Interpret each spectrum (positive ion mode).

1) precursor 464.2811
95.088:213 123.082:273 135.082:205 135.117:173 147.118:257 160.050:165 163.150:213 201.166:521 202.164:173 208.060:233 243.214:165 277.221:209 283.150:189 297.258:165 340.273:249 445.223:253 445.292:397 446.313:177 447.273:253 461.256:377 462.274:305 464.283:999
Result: Low-mass fragments fit 135.117 C10H15+, 123.082 C8H11O+. Formula: undetermined. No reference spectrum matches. Retention 5.8 min.

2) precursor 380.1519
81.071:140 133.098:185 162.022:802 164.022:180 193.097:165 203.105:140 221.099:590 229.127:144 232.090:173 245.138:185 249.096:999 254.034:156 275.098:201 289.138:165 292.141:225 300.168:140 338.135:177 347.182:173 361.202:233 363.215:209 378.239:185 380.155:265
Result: Low-mass fragments fit 81.071 C6H9+. Formula: undetermined. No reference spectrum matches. Retention 5.7 min.

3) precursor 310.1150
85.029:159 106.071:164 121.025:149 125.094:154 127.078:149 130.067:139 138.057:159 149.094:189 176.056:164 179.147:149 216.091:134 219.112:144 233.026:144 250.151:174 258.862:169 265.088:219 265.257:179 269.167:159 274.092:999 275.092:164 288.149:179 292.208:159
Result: Best ion formula, uncertain: C11H20NO9+. This scan alone may not settle the call. Some main peaks are unassigned, so the spectrum may be mixed. Retention 6.9 min.

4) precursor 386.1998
76.020:176[C2H6NS+] 95.088:481 107.085:232[C8H11+] 118.030:139[C7H4NO+] 122.029:723[C3H8NO2S+] 158.067:123 164.039:999[C5H10NO3S+] 165.040:136 165.162:169[C12H21+] 177.163:504[C13H21+] 195.118:163[C15H15+ (C4H17NO5S lost)] 205.159:770[C14H21O+ (C5H11NO4S lost)] 206.164:202 210.142:176 221.149:229 269.185:133 278.124:143 293.216:139 311.198:153 369.243:584 370.249:305 384.278:206
Result: Best ion formula, uncertain: C19H32NO5S+. This scan alone may not settle the call. Retention 5.8 min.

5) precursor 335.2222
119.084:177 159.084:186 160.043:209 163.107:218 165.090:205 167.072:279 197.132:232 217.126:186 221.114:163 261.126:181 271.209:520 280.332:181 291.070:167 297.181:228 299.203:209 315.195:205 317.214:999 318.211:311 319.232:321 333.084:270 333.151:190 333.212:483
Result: C20H31O4+; most likely C20H30O4 as [M+H]+. No structure assigned. Some main peaks are unassigned, so the spectrum may be mixed. Retention 5.9 min.

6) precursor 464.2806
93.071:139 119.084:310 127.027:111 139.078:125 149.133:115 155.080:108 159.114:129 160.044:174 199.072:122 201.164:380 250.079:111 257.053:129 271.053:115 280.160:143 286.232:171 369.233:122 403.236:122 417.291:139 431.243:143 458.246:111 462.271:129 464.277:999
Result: Low-mass fragments fit 149.133 C11H17+, 93.071 C7H9+. Formula: undetermined. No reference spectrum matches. Retention 6.4 min.

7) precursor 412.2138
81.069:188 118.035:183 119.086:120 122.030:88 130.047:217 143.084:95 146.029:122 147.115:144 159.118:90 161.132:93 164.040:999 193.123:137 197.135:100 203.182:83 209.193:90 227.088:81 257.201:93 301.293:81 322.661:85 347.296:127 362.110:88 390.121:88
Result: Best ion formula, uncertain: C21H34NO5S+. This scan alone may not settle the call. Some main peaks are unassigned, so the spectrum may be mixed. Retention 6.7 min.

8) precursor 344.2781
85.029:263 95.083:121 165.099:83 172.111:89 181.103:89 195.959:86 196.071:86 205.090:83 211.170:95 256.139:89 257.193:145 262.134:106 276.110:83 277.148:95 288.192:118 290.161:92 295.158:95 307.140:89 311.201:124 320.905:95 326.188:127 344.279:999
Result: Ion formula C19H38NO4+; adduct and structure open. This scan alone may not settle the call. Retention 6.1 min.

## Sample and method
Organism or sample type: Mus musculus
Mass spectrometer: maXis
Strain: C57Bl/6
Antibiotics: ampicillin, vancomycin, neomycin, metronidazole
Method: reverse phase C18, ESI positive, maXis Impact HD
Material: feces
Extract: ethanol-water (9:1)
Genotype: Cd8a knockout
Treatment: high-fat diet
Health: NASH, obesity, HCC,CD8KO, ABX
Time: 11 months
Project: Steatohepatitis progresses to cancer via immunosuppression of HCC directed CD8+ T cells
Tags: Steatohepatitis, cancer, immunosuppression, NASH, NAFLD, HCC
